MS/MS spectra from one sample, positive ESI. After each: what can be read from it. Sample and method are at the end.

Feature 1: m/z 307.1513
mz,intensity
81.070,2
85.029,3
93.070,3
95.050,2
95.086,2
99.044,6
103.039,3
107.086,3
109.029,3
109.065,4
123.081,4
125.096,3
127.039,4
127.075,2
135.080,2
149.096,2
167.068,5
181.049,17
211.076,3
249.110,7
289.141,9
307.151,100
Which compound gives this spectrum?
Likely formula C15H24O5 ([M+Na]+, ion C15H24NaO5+). It comes off at 153 s.
Peaks: m/z 81.070 C6H9+; m/z 85.029 C4H5O2+; m/z 93.070 C7H9+; m/z 95.050 C6H7O+; m/z 95.086 C7H11+; m/z 99.044 C5H7O2+; m/z 103.039 C4H7O3+; m/z 107.086 C8H11+; m/z 109.029 C6H5O2+ loss of C9H19NaO3; m/z 109.065 C7H9O+ loss of C8H15NaO4; m/z 127.039 C6H7O3+ loss of C9H17NaO2; m/z 127.075 C7H11O2+ loss of C8H13NaO3; m/z 149.096 C10H13O+ loss of C5H11NaO4; m/z 167.068 C7H12NaO3+ loss of C8H12O2; m/z 181.049 C9H9O4+ loss of C6H15NaO; m/z 249.110 C12H18NaO4+ loss of C3H6O; m/z 289.141 C15H22NaO4+ loss of H2O; m/z 307.151 C15H24NaO5+ precursor

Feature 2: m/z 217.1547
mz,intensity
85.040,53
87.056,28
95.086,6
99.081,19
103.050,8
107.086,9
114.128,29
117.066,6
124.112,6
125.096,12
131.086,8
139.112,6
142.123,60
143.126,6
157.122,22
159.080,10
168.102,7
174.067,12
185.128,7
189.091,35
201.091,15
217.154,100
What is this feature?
Tentative composition C10H21N2O3+. It comes off at 153 s.
Peaks: m/z 85.040 C3H5N2O+ loss of C7H16O2; m/z 87.056 C3H7N2O+ loss of C7H14O2; m/z 95.086 C7H11+ loss of C3H10N2O3; m/z 99.081 C6H11O+ loss of C4H10N2O2; m/z 103.050 C3H7N2O2+ loss of C7H14O; m/z 107.086 C8H11+ loss of C2H10N2O3; m/z 114.128 C7H16N+ loss of C3H5NO3; m/z 117.066 C4H9N2O2+ loss of C6H12O; m/z 124.112 C8H14N+ loss of C2H7NO3; m/z 139.112 C9H15O+ loss of CH6N2O2; m/z 142.123 C8H16NO+ loss of C2H5NO2; m/z 157.122 C9H17O2+ loss of CH4N2O; m/z 168.102 C9H14NO2+ loss of CH7NO; m/z 185.128 C9H17N2O2+ loss of CH4O; m/z 217.154 C10H21N2O3+ precursor

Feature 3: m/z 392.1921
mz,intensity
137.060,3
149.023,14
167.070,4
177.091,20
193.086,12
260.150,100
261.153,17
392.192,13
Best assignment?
Probably not a sample metabolite as such: magnesium adduct ion, MgC16H33N2O5Cl+. It comes off at 153 s.

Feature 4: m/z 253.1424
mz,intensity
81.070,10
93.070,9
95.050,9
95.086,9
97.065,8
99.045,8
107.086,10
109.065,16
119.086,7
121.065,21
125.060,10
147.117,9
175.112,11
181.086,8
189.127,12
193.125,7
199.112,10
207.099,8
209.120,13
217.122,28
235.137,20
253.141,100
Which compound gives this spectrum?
Precursor loses 2 H2O to 217.122, 3 H2O to 199.112, CH2O2 + H2O to 189.127, C6H10O4 to 107.086. Low-mass fragments fit 147.117 C11H15+, 125.060 C7H9O2+, 121.065 C8H9O+, 119.086 C9H11+, 109.065 C7H9O+, 107.086 C8H11+, 99.045 C5H7O2+, 97.065 C6H9O+, 95.086 C7H11+, 95.050 C6H7O+, 93.070 C7H9+, 81.070 C6H9+. No confident formula. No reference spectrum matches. It comes off at 154 s.

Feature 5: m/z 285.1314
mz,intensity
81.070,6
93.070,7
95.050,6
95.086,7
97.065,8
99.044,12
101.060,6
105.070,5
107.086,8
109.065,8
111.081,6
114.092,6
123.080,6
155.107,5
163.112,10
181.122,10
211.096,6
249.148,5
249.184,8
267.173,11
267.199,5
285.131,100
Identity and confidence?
Tentative composition C12H22NaO6+. Another ion of the same compound would help confirm this. It comes off at 154 s.
Peaks: m/z 81.070 C6H9+; m/z 93.070 C7H9+ loss of C5H13NaO6; m/z 95.050 C6H7O+ loss of C6H15NaO5; m/z 95.086 C7H11+ loss of C5H11NaO6; m/z 97.065 C6H9O+ loss of C6H13NaO5; m/z 99.044 C5H7O2+ loss of C7H15NaO4; m/z 101.060 C5H9O2+ loss of C7H13NaO4; m/z 105.070 C8H9+ loss of C4H13NaO6; m/z 107.086 C8H11+ loss of C4H11NaO6; m/z 109.065 C7H9O+ loss of C5H13NaO5; m/z 111.081 C7H11O+ loss of C5H11NaO5; m/z 155.107 C9H15O2+ loss of C3H7NaO4; m/z 163.112 C11H15O+ loss of CH7NaO5; m/z 181.122 C11H17O2+ loss of CH5NaO4; m/z 211.096 C11H15O4+ loss of CH7NaO2; m/z 285.131 C12H22NaO6+ precursor

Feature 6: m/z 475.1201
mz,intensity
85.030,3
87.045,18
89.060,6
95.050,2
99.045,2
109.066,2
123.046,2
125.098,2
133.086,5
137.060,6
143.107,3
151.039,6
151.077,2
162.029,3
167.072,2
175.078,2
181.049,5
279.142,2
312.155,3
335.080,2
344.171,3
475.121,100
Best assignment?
Likely formula C21H24O11 ([M+Na]+, ion C21H24NaO11+). A better scan would help confirm this. It comes off at 154 s.
Peaks: m/z 87.045 C4H7O2+; m/z 89.060 C4H9O2+; m/z 133.086 C6H13O3+; m/z 137.060 C8H9O2+; m/z 143.107 C8H15O2+; m/z 151.039 C8H7O3+; m/z 162.029 C7H7NaO3+•; m/z 181.049 C9H9O4+; m/z 475.121 C21H24NaO11+ precursor

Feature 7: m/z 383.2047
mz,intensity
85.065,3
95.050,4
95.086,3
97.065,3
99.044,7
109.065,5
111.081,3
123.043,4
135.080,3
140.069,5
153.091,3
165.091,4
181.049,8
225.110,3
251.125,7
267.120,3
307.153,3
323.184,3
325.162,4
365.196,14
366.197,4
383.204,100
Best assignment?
Tentative composition C18H32NaO7+. It comes off at 156 s.
Peaks: m/z 85.065 C5H9O+; m/z 95.050 C6H7O+; m/z 95.086 C7H11+; m/z 97.065 C6H9O+; m/z 99.044 C5H7O2+; m/z 109.065 C7H9O+; m/z 111.081 C7H11O+; m/z 153.091 C9H13O2+; m/z 165.091 C10H13O2+; m/z 181.049 C9H9O4+; m/z 225.110 C10H18NaO4+ loss of C8H14O3; m/z 251.125 C12H20NaO4+ loss of C6H12O3; m/z 267.120 C12H20NaO5+ loss of C6H12O2; m/z 323.184 C16H28NaO5+ loss of C2H4O2; m/z 325.162 C15H26NaO6+ loss of C3H6O; m/z 383.204 C18H32NaO7+ precursor

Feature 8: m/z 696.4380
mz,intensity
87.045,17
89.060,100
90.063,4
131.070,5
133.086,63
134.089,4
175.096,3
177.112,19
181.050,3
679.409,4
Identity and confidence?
[M+NH4]+ of C30H62O16, probably HO-PEG15-OH, OCCOCCOCCOCCOCCOCCOCCOCCOCCOCCOCCOCCOCCOCCOCCO. It comes off at 157 s.
Peaks: m/z 87.045 C4H7O2+; m/z 89.060 C4H9O2+; m/z 131.070 C6H11O3+; m/z 133.086 C6H13O3+; m/z 177.112 C8H17O4+; m/z 679.409 C30H63O16+ loss of NH3
Chance of each structure for C30H62O16 [M+NH4]+: HO-PEG15-OH, OCCOCCOCCOCCOCCOCCOCCOCCOCCOCCOCCOCCOCCOCCOCCO (89%); something else (11%)

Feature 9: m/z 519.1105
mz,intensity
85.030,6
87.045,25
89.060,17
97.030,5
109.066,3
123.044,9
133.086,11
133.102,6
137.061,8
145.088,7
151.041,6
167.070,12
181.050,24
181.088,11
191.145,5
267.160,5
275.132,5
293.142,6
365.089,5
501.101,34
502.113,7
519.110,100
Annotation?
Likely formula C22H24O13 ([M+Na]+, ion C22H24NaO13+). It comes off at 158 s.
Peaks: m/z 87.045 C4H7O2+; m/z 89.060 C4H9O2+; m/z 109.066 C7H9O+; m/z 123.044 C7H7O2+; m/z 133.086 C6H13O3+; m/z 133.102 C10H13+; m/z 167.070 C9H11O3+; m/z 181.050 C9H9O4+; m/z 365.089 C17H17O9+ loss of C5H7NaO4; m/z 501.101 C22H22NaO12+ loss of H2O; m/z 519.110 C22H24NaO13+ precursor
Chance of each structure for C22H24O13 [M+Na]+: COc1cc(C(=O)OCC2OC(Oc3ccc(O)c(C(=O)O)c3)C(O)C(O)C2O)cc(OC)c1O (30%); something else (70%)

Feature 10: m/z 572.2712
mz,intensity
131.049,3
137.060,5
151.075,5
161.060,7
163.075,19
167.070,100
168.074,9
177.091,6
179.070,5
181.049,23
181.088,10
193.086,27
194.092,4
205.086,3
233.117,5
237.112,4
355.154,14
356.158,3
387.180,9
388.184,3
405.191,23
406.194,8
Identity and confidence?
[M+NH4]+ of C27H38O12; a weak lead is Ssioriside, COc1cc(CC(CO)C(COC2OCC(O)C(O)C2O)Cc2cc(OC)c(O)c(OC)c2)cc(OC)c1O or something close to it. It comes off at 160 s.
Peaks: m/z 137.060 C8H9O2+; m/z 151.075 C9H11O2+; m/z 161.060 C10H9O2+; m/z 163.075 C10H11O2+; m/z 167.070 C9H11O3+; m/z 177.091 C11H13O2+; m/z 179.070 C10H11O3+; m/z 181.049 C9H9O4+; m/z 193.086 C11H13O3+; m/z 233.117 C14H17O3+; m/z 405.191 C22H29O7+ loss of C5H13NO5
Chance of each structure for C27H38O12 [M+NH4]+: Ssioriside, COc1cc(CC(CO)C(COC2OCC(O)C(O)C2O)Cc2cc(OC)c(O)c(OC)c2)cc(OC)c1O (68%); something else (32%)

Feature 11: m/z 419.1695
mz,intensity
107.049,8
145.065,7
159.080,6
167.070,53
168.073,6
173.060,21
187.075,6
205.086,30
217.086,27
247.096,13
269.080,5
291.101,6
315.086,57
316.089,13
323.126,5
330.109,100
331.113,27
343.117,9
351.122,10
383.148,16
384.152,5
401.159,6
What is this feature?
[M+H]+ of C22H26O8; probably syringaresinol, COc1cc(C2OCC3C(c4cc(OC)c(O)c(OC)c4)OCC23)cc(OC)c1O or a near isomer. It comes off at 160 s.
Peaks: m/z 107.049 C7H7O+; m/z 145.065 C10H9O+; m/z 159.080 C11H11O+; m/z 167.070 C9H11O3+; m/z 173.060 C11H9O2+; m/z 187.075 C12H11O2+; m/z 205.086 C12H13O3+; m/z 217.086 C13H13O3+; m/z 247.096 C14H15O4+ loss of C8H12O4; m/z 269.080 C16H13O4+ loss of C6H14O4; m/z 291.101 C19H15O3+ loss of C3H12O5; m/z 315.086 C17H15O6+ loss of C5H12O2; m/z 323.126 C20H19O4+ loss of C2H8O4; m/z 330.109 C18H18O6+•; m/z 343.117 C19H19O6+ loss of C3H8O2; m/z 351.122 C21H19O5+ loss of CH8O3; m/z 383.148 C22H23O6+ loss of 2 H2O; m/z 401.159 C22H25O7+ loss of H2O
Chance of each structure for C22H26O8 [M+H]+: syringaresinol, COc1cc(C2OCC3C(c4cc(OC)c(O)c(OC)c4)OCC23)cc(OC)c1O (40%); something else (60%)

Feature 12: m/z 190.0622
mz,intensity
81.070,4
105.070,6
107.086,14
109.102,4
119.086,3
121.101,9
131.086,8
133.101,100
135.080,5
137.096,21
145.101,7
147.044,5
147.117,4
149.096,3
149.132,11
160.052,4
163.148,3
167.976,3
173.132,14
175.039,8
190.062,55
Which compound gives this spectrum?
Low-mass fragments fit 107.086 C8H11+. No confident formula. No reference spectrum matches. It comes off at 163 s.

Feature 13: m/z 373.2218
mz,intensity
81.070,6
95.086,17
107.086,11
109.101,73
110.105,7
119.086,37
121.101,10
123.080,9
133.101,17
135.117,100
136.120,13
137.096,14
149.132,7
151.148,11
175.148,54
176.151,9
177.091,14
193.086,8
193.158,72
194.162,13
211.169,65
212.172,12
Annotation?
Likely formula C19H32O7 ([M+H]+, ion C19H33O7+). It comes off at 164 s.
Peaks: m/z 81.070 C6H9+; m/z 95.086 C7H11+; m/z 107.086 C8H11+; m/z 109.101 C8H13+; m/z 119.086 C9H11+; m/z 121.101 C9H13+; m/z 133.101 C10H13+; m/z 135.117 C10H15+; m/z 137.096 C9H13O+; m/z 149.132 C11H17+; m/z 151.148 C11H19+; m/z 175.148 C13H19+ loss of C6H14O7; m/z 177.091 C11H13O2+ loss of C8H20O5; m/z 193.086 C11H13O3+ loss of C8H20O4; m/z 193.158 C13H21O+ loss of C6H12O6; m/z 211.169 C13H23O2+ loss of C6H10O5
Chance of each structure for C19H32O7 [M+H]+: CC1=CC(=O)CC(C)(C)C1CCC(C)OC1OC(CO)C(O)C(O)C1O (12%); something else (88%)

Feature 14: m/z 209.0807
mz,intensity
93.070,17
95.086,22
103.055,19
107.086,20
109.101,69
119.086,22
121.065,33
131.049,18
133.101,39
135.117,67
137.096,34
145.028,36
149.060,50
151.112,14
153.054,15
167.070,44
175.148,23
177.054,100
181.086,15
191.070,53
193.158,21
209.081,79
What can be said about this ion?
Tentatively Sinapaldehyde, COc1cc(C=CC=O)cc(OC)c1O (C11H12O4, [M+H]+). It comes off at 164 s.
Peaks: m/z 93.070 C7H9+ loss of C4H4O4; m/z 95.086 C7H11+ loss of C4H2O4; m/z 103.055 C8H7+ loss of C3H6O4; m/z 107.086 C8H11+ loss of C3H2O4; m/z 109.101 C8H13+ loss of C3O4; m/z 119.086 C9H11+ loss of C2H2O4; m/z 121.065 C8H9O+ loss of C3H4O3; m/z 131.049 C9H7O+ loss of C2H6O3; m/z 137.096 C9H13O+ loss of C2O3; m/z 145.028 C9H5O2+ loss of C2H8O2; m/z 149.060 C9H9O2+ loss of C2H4O2; m/z 153.054 C8H9O3+ loss of C3H4O; m/z 167.070 C9H11O3+ loss of C2H2O; m/z 177.054 C10H9O3+ loss of CH4O; m/z 181.086 C10H13O3+ loss of CO; m/z 191.070 C11H11O3+ loss of H2O; m/z 209.081 C11H13O4+ precursor
Chance of each structure for C11H12O4 [M+H]+: Sinapaldehyde, COc1cc(C=CC=O)cc(OC)c1O (53%); something else (47%)

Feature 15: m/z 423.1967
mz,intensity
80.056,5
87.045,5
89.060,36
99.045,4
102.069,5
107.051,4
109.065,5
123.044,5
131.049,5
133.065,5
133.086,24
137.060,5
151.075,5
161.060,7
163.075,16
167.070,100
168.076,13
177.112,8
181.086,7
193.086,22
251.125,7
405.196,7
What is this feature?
Low-mass fragments fit 89.060 C4H9O2+. Often a marker: 89.060 (polyethylene glycol unit); isomers are possible. Ranked ion formulas (unconfirmed): C17H31N2O10+ (score 0.49, explains 84%). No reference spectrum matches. It comes off at 165 s.

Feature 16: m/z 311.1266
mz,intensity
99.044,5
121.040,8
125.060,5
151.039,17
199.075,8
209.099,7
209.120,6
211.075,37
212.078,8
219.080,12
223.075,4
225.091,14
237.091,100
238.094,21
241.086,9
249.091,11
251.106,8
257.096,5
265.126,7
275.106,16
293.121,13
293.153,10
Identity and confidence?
Precursor loses 2 H2O to 275.106. Low-mass fragments fit 99.044 C5H7O2+. Ranked ion formulas (unconfirmed): C19H19O4+ (score 0.33, explains 66%); C14H20ClN4O2+ (score 0.08, explains 67%). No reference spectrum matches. It comes off at 166 s.

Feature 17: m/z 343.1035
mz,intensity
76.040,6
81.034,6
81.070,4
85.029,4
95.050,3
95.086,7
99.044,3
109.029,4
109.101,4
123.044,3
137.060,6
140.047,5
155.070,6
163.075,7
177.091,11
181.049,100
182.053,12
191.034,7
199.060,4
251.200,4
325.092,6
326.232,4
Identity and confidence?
Tentative composition C15H19O9+. A better scan would help confirm this. It comes off at 167 s.
Peaks: m/z 81.034 C5H5O+; m/z 81.070 C6H9+; m/z 95.086 C7H11+; m/z 137.060 C8H9O2+; m/z 155.070 C8H11O3+ loss of C7H8O6; m/z 163.075 C10H11O2+ loss of C5H8O7; m/z 177.091 C11H13O2+ loss of C4H6O7; m/z 181.049 C9H9O4+ loss of C6H10O5; m/z 191.034 C10H7O4+ loss of C5H12O5; m/z 325.092 C15H17O8+ loss of H2O
Chance of each structure for C15H20O10 [M+H-H2O]+: COc1cc(C(=O)OCC2OC(O)C(O)C(O)C2O)cc(OC)c1O (22%); Benzoic acid + 1O, 2MeO, O-Hex, COc1cc(C(=O)OC2OC(CO)C(O)C(O)C2O)cc(OC)c1O (5%); something else (73%)

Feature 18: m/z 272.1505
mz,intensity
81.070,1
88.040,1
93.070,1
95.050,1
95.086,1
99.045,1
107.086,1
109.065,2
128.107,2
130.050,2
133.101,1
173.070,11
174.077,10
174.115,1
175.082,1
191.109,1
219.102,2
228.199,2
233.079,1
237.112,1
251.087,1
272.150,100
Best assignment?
Tentatively 1,N6-4-Oxo-(2E)-nonenal-adenine, CCCCCC(=O)Cc1cnc2c3[nH]cnc3ncn12 (C14H17N5O, [M+H]+). It comes off at 168 s.
Peaks: m/z 81.070 C6H9+ loss of C8H9N5O; m/z 93.070 C7H9+ loss of C7H9N5O; m/z 95.050 C6H7O+ loss of C8H11N5; m/z 95.086 C7H11+ loss of C7H7N5O; m/z 107.086 C8H11+ loss of C6H7N5O; m/z 109.065 C7H9O+ loss of C7H9N5; m/z 128.107 C7H14NO+ loss of C7H4N4; m/z 133.101 C10H13+ loss of C4H5N5O; m/z 173.070 C8H7N5+•; m/z 174.077 C8H8N5+ loss of C6H10O; m/z 272.150 C14H18N5O+ precursor
Chance of each structure for C14H17N5O [M+H]+: 1,N6-4-Oxo-(2E)-nonenal-adenine, CCCCCC(=O)Cc1cnc2c3[nH]cnc3ncn12 (66%); something else (34%)

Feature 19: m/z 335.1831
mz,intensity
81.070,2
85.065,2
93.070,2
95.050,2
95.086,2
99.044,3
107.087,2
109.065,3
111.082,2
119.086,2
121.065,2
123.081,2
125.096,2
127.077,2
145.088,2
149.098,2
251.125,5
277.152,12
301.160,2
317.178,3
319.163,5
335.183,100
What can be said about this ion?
Tentative composition C17H28NaO5+. A better scan would help confirm this. It comes off at 169 s.

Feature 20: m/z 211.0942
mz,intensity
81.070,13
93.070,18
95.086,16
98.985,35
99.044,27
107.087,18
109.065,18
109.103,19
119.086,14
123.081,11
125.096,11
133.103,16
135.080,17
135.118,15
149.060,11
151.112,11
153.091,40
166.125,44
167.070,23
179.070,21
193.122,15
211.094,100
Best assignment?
Composition C9H16NaO4+; not identified further. Another ion of the same compound would help confirm this. It comes off at 170 s.

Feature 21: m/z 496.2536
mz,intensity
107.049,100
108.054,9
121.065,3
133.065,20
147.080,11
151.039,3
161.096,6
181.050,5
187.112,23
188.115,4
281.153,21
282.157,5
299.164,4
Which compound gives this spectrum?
[M+NH4]+ of C25H34O9; a weak lead is OCC1OC(OC(CCc2ccc(O)cc2)CC(O)CCc2ccc(O)cc2)C(O)C(O)C1O or something close to it. It comes off at 170 s.
Peaks: m/z 107.049 C7H7O+; m/z 133.065 C9H9O+; m/z 147.080 C10H11O+; m/z 161.096 C11H13O+; m/z 181.050 C9H9O4+; m/z 187.112 C13H15O+
Chance of each structure for C25H34O9 [M+NH4]+: OCC1OC(OC(CCc2ccc(O)cc2)CC(O)CCc2ccc(O)cc2)C(O)C(O)C1O (52%); OCC1OC(OC(CCc2ccc(O)cc2)C(O)CCCc2ccc(O)cc2)C(O)C(O)C1O (6%); something else (42%)

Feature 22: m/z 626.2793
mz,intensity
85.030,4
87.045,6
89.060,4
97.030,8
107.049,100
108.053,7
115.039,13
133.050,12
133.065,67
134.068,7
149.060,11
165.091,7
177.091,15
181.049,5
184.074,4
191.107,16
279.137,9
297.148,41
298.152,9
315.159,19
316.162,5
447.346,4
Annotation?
[M+NH4]+ of C30H40O13; a weak lead is O=C(CCc1ccc(O)cc1)CC(CCc1ccc(O)cc1)OC1OCC(O)C(OC2OC(CO)C(O)C(O)C2O)C1O or something close to it. It comes off at 171 s.
Peaks: m/z 87.045 C4H7O2+; m/z 89.060 C4H9O2+; m/z 107.049 C7H7O+; m/z 115.039 C5H7O3+; m/z 133.050 C5H9O4+; m/z 133.065 C9H9O+; m/z 149.060 C9H9O2+; m/z 165.091 C10H13O2+; m/z 177.091 C11H13O2+; m/z 181.049 C9H9O4+; m/z 191.107 C12H15O2+; m/z 279.137 C19H19O2+; m/z 297.148 C19H21O3+; m/z 315.159 C19H23O4+
Chance of each structure for C30H40O13 [M+NH4]+: O=C(CCc1ccc(O)cc1)CC(CCc1ccc(O)cc1)OC1OC(CO)C(O)C(O)C1OC1OCC(O)(CO)C1O (5%); O=C(CCc1ccc(O)cc1)CC(CCc1ccc(O)cc1)OC1OC(COC2OC(CO)C(O)C2O)C(O)C(O)C1O (4%); O=C(CCc1ccc(O)cc1)CC(CCc1ccc(O)cc1)OC1OC(COC2OCC(O)(CO)C2O)C(O)C(O)C1O (4%); O=C(CCc1ccc(O)cc1)CC(CCc1ccc(O)cc1)OC1OCC(O)C(OC2OC(CO)C(O)C(O)C2O)C1O (3%); something else (84%)

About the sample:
Source given for the study: environmental samples
Mass spectrometer: Q Exactive
Material: surface swab
Setting: roommates apartment
Extract: 50% ethanol swab
Project: MS Human Habitat Group 4
MassIVE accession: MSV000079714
